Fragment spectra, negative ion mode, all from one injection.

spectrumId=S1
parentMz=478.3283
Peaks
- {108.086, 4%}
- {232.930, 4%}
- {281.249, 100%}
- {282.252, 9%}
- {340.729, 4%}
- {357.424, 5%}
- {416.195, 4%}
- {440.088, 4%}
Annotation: Likely the lipid LPE O-19:1 (C24H50NO6P, [M-H]-). A better scan would help confirm this. Observed at 1.8 min. Energy setting: 35.
Peak formulas, by exact mass: 281.249 = C18H33O2- loss of C6H16NO4P

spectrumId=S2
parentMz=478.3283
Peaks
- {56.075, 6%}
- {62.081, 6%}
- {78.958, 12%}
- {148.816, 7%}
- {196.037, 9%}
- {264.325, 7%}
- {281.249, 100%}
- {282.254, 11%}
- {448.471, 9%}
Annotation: Formula candidates: C26H44N3O5-, score 0.20. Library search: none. Observed at 1.9 min. Energy setting: 35.

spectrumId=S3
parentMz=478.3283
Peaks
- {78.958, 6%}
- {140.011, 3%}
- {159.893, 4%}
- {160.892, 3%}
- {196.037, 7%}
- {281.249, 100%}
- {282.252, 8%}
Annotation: Likely the lipid LPE O-19:1 (C24H50NO6P, [M-H]-). Observed at 1.5 min. Energy setting: 35.
Peak formulas, by exact mass: 196.037 = C5H11NO5P- | 281.249 = C18H33O2- loss of C6H16NO4P

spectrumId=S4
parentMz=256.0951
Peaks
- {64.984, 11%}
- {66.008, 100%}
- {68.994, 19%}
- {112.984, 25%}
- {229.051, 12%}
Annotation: Tentative composition C8H19NO6P-. Much of the strong signal is not assigned to this ion. Observed at 1.9 min. Energy setting: 35.

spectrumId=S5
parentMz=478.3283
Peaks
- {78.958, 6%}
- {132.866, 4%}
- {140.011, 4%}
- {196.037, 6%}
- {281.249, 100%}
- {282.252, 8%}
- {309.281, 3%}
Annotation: Likely the lipid LPE O-19:1 (C24H50NO6P, [M-H]-). Observed at 1.7 min. Energy setting: 35.
Peak formulas, by exact mass: 140.011 = C2H7NO4P- | 196.037 = C5H11NO5P- | 281.249 = C18H33O2- loss of C6H16NO4P

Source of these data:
Organism: Homo sapiens
Instrument: Thermo LTQ XL
Sample: material: lung tissue; clinical group: squamous cell carcinoma; chromatography: Reversed phase; ACQUITY UPLC BEH C18 (50 x 2.1mm,1.7um); tissue type: squtumor
Title: Tissue Lipidomic Profiling for Detection of Non-Small Cell Lung Cancer
